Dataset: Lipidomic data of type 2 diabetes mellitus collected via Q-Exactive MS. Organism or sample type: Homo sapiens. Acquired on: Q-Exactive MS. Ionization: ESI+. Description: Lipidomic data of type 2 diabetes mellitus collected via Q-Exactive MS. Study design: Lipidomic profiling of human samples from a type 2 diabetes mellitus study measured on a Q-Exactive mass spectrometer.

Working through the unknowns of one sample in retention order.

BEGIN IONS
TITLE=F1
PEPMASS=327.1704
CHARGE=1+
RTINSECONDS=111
85.0290 7 C4H5O2+
99.0445 8 C5H7O2+
120.0810 100 C8H10N+
121.0844 4
180.1018 34 C10H14NO2+
327.1708 10 precursor
END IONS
[M+H]+ of C19H22N2O3; probably COC(=O)C(Cc1ccccc1)NC(=O)C(N)Cc1ccccc1 or a near isomer. Class: Carboxylic acids and derivatives. Estimated probability 0.78.
Chance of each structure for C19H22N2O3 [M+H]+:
- COC(=O)C(Cc1ccccc1)NC(=O)C(N)Cc1ccccc1, p=0.78
- none of these, p=0.22

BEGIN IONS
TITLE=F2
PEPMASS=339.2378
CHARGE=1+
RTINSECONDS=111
57.0344 3
58.0659 3
59.0500 100 C3H7O+
60.0816 8
81.0706 3
85.0290 43 C4H5O2+
85.0655 3
87.0447 3
89.0603 60 C4H9O2+
93.0706 6 C7H9+
95.0861 3
101.0601 9 C5H9O2+
103.0758 46 C5H11O2+
107.0857 4 C8H11+
117.0912 5 C6H13O2+
135.1168 7 C10H15+
147.1016 28 C7H15O3+
161.1171 10 C8H17O3+
178.0868 3
193.0840 3
205.1432 11 C10H21O4+
209.0793 3
219.1600 2
223.1541 3
235.1775 5
251.1262 2
321.2022 3
339.2383 27 precursor
END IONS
Ion C16H35O7+, likely [M+H]+ of C16H34O7; structure open. Estimated probability 0.78.

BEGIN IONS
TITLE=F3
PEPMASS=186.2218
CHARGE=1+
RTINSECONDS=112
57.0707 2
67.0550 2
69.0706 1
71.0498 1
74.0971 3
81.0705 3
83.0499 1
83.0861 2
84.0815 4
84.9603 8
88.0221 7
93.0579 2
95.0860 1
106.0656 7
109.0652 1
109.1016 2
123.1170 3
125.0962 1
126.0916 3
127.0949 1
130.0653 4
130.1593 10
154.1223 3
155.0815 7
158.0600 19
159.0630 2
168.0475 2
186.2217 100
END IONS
Composition C12H28N+; not identified further. A better scan would help confirm this.

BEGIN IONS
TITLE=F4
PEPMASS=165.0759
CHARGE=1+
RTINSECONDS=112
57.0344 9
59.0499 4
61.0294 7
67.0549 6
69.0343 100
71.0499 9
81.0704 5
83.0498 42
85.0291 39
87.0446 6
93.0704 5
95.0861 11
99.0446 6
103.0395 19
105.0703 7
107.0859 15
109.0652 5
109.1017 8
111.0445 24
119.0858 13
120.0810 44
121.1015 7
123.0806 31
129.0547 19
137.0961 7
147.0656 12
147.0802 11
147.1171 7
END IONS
Precursor loses H2O to 147.0656, 2 H2O to 129.0547, 3 H2O to 111.0445. Low-mass fragments fit 147.0656 C6H11O4+, 103.0395 C4H7O3+, 99.0446 C5H7O2+, 95.0861 C7H11+, 87.0446 C4H7O2+, 71.0499 C4H7O+, 67.0549 C5H7+. No confident formula. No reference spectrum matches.

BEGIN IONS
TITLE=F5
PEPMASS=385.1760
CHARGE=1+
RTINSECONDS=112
89.0603 2
119.0735 2
120.0810 100 C8H10N+
121.0845 3
134.0966 3
146.0601 39 C9H8NO+
147.0638 2
178.0862 62 C10H12NO2+
179.0896 3
180.1019 38 C10H14NO2+
353.1497 3
END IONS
[M+H]+ of C21H24N2O5; a weak lead is COC(=O)NC(Cc1ccccc1)C(=O)NC(Cc1ccccc1)C(=O)OC or something close to it. Class: Carboxylic acids and derivatives. Estimated probability 0.52.
Chance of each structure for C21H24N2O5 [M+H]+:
- COC(=O)NC(Cc1ccccc1)C(=O)NC(Cc1ccccc1)C(=O)OC, p=0.33
- COC(=O)C(Cc1ccccc1)NC(=O)NC(Cc1ccccc1)C(=O)OC, p=0.04
- none of these, p=0.63

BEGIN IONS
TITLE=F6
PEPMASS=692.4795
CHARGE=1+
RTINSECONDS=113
57.0706 3
59.0500 46 C3H7O+
73.0291 10 C3H5O2+
73.0656 5 C4H9O+
85.0653 4 C5H9O+
87.0447 22 C4H7O2+
87.0813 4 C5H11O+
89.0603 100 C4H9O2+
90.0635 5
101.0602 12 C5H9O2+
101.0965 6 C6H13O+
103.0395 3
103.0758 23 C5H11O2+
117.0546 3
117.0913 6 C6H13O2+
129.0912 4
131.0703 3
131.1070 3
133.0860 38 C6H13O3+
145.1223 5 C8H17O2+
147.1015 15 C7H15O3+
161.1170 5 C8H17O3+
177.1121 9 C8H17O4+
191.1277 9 C9H19O4+
205.1436 5 C10H21O4+
235.1549 3
675.4543 5 C32H67O14+
692.4805 16 precursor
END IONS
Ion C32H70NO14+, likely [M+NH4]+ of C32H66O14; structure open. Estimated probability 0.78.

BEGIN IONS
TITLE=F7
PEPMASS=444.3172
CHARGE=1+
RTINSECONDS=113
59.0500 22 C3H7O+
59.0612 100
60.0817 7
87.0446 5 C4H7O2+
89.0603 40 C4H9O2+
101.0602 4
103.0758 13 C5H11O2+
120.0811 9
133.0861 15 C6H13O3+
146.0596 3
147.1016 9 C7H15O3+
177.1126 3
178.0863 6 C10H12NO2+
180.1019 5 C10H14NO2+
191.1278 4 C9H19O4+
385.1766 3
427.2906 21 C20H43O9+
444.3179 4 precursor
END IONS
Ion C20H46NO9+, likely [M+NH4]+ of C20H42O9; structure open. Class: Organooxygen compounds. A better scan would help confirm this. Estimated probability 0.86.

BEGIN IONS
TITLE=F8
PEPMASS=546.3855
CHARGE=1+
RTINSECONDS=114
57.0708 5 C4H9+
59.0500 50 C3H7O+
73.0292 4 C3H5O2+
73.0655 5 C4H9O+
87.0447 15 C4H7O2+
87.0810 3
89.0603 100 C4H9O2+
90.0636 5
101.0602 12 C5H9O2+
101.0965 7 C6H13O+
103.0758 25 C5H11O2+
116.9683 3
117.0912 6 C6H13O2+
131.0704 3
131.1068 3
133.0862 33 C6H13O3+
145.1222 6 C8H17O2+
147.1016 17 C7H15O3+
161.1172 6 C8H17O3+
177.1122 10 C8H17O4+
189.1493 3
191.1280 9 C9H19O4+
195.0363 5
205.1441 5 C10H21O4+
235.1543 3
249.1709 4
529.3594 20 C25H53O11+
546.3889 17 precursor
END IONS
Tentative composition C25H56NO11+. Class: Organooxygen compounds. Estimated probability 0.61.
Chance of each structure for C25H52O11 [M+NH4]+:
- CCCCOCCOCCOCCOCCOCCOCCOCCOCCOCCOCCOC, p=0.24
- none of these, p=0.76

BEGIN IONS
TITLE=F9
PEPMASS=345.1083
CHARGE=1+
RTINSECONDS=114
57.0707 1
59.0611 1
60.0815 1
89.0602 1
99.0445 2 C5H7O2+
109.1017 1
133.0861 1
181.0761 1
182.0838 1
194.0844 1
209.0710 1
210.0789 1
211.0864 1
237.0655 4
252.0650 2
252.0902 1
256.0969 8 C15H14NO3+
267.0891 5 C16H13NO3+•
268.0967 13
269.0926 2 C15H13N2O3+
284.0918 33 C16H14NO4+
285.0954 2
303.1211 1
327.1661 2
327.2028 1
328.1602 6
345.1081 100 precursor
END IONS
[M+H]+ of C17H16N2O6; best candidate, uncertain: Dehydronifedipine, COC(=O)c1c(C)nc(C)c(C(=O)OC)c1-c1ccccc1[N+](=O)[O-]. Class: Benzene and substituted derivatives. Estimated probability 0.52.
Chance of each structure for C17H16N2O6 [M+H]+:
- Dehydronifedipine, COC(=O)c1c(C)nc(C)c(C(=O)OC)c1-c1ccccc1[N+](=O)[O-], p=0.52
- COC(=O)c1c(C)nc(C)c(C(=O)OC)c1-c1cccc([N+](=O)[O-])c1, p=0.07
- none of these, p=0.41

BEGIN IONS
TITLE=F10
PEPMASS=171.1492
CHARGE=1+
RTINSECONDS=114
55.0551 4 C4H7+
67.0551 3 C5H7+
69.0706 4 C5H9+
70.0657 3
72.0451 47 C3H6NO+
83.0862 16 C6H11+
86.0971 65 C5H12N+
87.1003 6
88.0399 4
89.0715 70 C3H9N2O+
93.0703 2
95.0861 2
97.0652 2
107.0859 2
109.1016 5 C8H13+
111.0809 8 C7H11O+
111.0920 5 C6H11N2+
113.0600 4
124.0868 2
125.0967 4 C8H13O+
128.1071 21 C7H14NO+
129.1106 3
130.0653 15
130.0866 2
139.0752 4
148.9770 2
154.1224 4 C9H16NO+
171.1491 100 precursor
END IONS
Ion C9H19N2O+, likely [M+H]+ of C9H18N2O; structure open. Estimated probability 0.90.

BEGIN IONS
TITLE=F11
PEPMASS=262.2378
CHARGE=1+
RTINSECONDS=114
57.0706 3 C4H9+
70.0659 6 C4H8N+
71.0861 3 C5H11+
88.0763 12 C4H10NO+
99.0446 2
99.0808 1
102.0918 8 C5H12NO+
109.0653 1
113.0599 3 C6H9O2+
119.0496 8
121.0285 1
127.0755 2
135.0803 1
149.0231 4
149.0598 5
150.0632 1
175.1118 1
183.0409 1
184.0441 1
189.0915 3
200.2009 45 C12H26NO+
203.1066 12
217.1230 3
227.1056 1
229.0021 2
244.2268 3
245.1166 8
262.2375 100 precursor
END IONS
[M+H]+ of C14H31NO3; best candidate, uncertain: 2-[2-(2-hydroxyethoxy)ethyl-octylamino]ethanol, CCCCCCCCN(CCO)CCOCCO. Class: Organonitrogen compounds. Estimated probability 0.63.
Chance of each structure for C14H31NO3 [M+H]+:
- 2-[2-(2-hydroxyethoxy)ethyl-octylamino]ethanol, CCCCCCCCN(CCO)CCOCCO, p=0.63
- none of these, p=0.37

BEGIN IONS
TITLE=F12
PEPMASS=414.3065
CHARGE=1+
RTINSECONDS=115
55.0550 4 C4H7+
57.0708 10 C4H9+
59.0500 95 C3H7O+
73.0655 8 C4H9O+
83.0862 6 C6H11+
87.0446 9 C4H7O2+
87.0809 5 C5H11O+
89.0603 100 C4H9O2+
101.0601 9 C5H9O2+
101.0964 17 C6H13O+
103.0758 53 C5H11O2+
117.0913 15 C6H13O2+
119.0856 4 C9H11+
131.1069 5 C7H15O2+
133.0859 15 C6H13O3+
138.0915 4
145.1221 19 C8H17O2+
147.1016 26 C7H15O3+
161.1169 16 C8H17O3+
177.1120 5 C8H17O4+
184.0969 4 C9H14NO3+
189.1487 8 C10H21O3+
205.1432 14 C10H21O4+
219.1589 5 C11H23O4+
339.2381 4
397.2797 79
398.2843 7
414.3056 13 precursor
END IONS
Ion C19H44NO8+, likely [M+NH4]+ of C19H40O8; structure open. Class: Organooxygen compounds. Estimated probability 0.88.
Chance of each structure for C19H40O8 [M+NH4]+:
- CCCCOCCOCCOCCOCCOCCOCCOCCOC, p=0.23
- none of these, p=0.77

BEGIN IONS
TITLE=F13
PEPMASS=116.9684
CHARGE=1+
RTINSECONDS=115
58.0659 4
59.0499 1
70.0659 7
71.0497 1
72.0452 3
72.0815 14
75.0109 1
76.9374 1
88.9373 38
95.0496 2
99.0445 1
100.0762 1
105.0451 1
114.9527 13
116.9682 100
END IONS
Reads as inorganic or metal-containing ion. Estimated probability 0.80.

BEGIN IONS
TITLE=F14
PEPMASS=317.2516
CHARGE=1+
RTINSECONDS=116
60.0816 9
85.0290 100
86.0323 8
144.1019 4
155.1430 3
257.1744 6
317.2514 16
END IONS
Composition C17H34NO4+; not identified further. Class: Fatty Acyls. What was isolated is the M+1 isotope of that ion. Estimated probability 0.93.

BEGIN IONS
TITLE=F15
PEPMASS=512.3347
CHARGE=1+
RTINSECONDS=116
56.9266 2
57.0707 4 C4H9+
60.0816 6 C3H10N+
71.0862 5 C5H11+
85.1018 3
86.0970 23 C5H12N+
89.0602 4
101.0603 3
104.1074 64 C5H14NO+
124.9999 9 C2H6O4P+
184.0733 100 C5H15NO4P+
311.2587 2
494.3235 6
512.3350 51 precursor
END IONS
A weak lead: LPC 16:0;O, C24H50NO8P, [M+H]+. Estimated probability 0.98.

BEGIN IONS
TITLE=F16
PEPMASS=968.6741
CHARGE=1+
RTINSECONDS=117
73.0291 8 C3H5O2+
73.0656 5 C4H9O+
83.0863 5 C6H11+
85.0655 4 C5H9O+
87.0447 15 C4H7O2+
87.0810 5 C5H11O+
89.0603 100 C4H9O2+
90.0638 3
101.0603 9 C5H9O2+
101.0966 17 C6H13O+
103.0758 16 C5H11O2+
117.0913 5 C6H13O2+
129.0913 4 C7H13O2+
131.0708 2
131.1067 6 C7H15O2+
133.0861 26 C6H13O3+
145.1222 20 C8H17O2+
147.1016 8 C7H15O3+
159.1380 10 C9H19O2+
161.1172 3
177.1118 8
189.1490 7 C10H21O3+
191.1271 5
203.1641 5 C11H23O3+
968.6718 50 precursor
END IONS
Tentative composition C46H98NO19+. Estimated probability 0.61.

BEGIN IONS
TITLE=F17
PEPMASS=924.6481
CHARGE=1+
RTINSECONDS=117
69.0706 3
73.0292 7 C3H5O2+
73.0656 7 C4H9O+
83.0861 5 C6H11+
85.0653 3
87.0446 15 C4H7O2+
87.0809 4 C5H11O+
89.0603 100 C4H9O2+
90.0635 3
101.0602 9 C5H9O2+
101.0965 17 C6H13O+
103.0758 15 C5H11O2+
117.0914 6 C6H13O2+
129.0913 4
131.0706 2
131.1071 6 C7H15O2+
133.0860 27 C6H13O3+
145.1222 19 C8H17O2+
147.1015 9 C7H15O3+
159.1380 7 C9H19O2+
161.1174 4
175.1332 2
177.1120 6 C8H17O4+
189.1486 9 C10H21O3+
191.1275 5
203.1641 6 C11H23O3+
235.1546 2
924.6450 34 precursor
END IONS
Tentative composition C44H94NO18+. Estimated probability 0.59.

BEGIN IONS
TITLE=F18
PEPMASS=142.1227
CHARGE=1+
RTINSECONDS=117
57.0707 3
58.0660 40 C3H8N+
60.0452 4
67.0549 2
70.0657 3
71.0612 6
72.0452 5 C3H6NO+
83.0498 2
83.0862 7 C6H11+
84.0814 100 C5H10N+
85.0652 6 C5H9O+
85.0847 4
95.0859 3
96.0813 3
99.0811 3
100.1124 2
112.0868 2
142.1227 73 precursor
END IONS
Ion C8H16NO+, likely [M+H]+ of C8H15NO; structure open. Estimated probability 0.71.

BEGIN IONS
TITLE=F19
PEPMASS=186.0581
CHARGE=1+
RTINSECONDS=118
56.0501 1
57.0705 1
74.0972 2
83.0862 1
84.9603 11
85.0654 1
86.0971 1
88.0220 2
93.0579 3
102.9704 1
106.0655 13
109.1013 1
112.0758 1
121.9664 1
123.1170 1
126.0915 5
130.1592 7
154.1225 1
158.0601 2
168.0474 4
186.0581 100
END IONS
Tentative composition C8H12NO2S+.
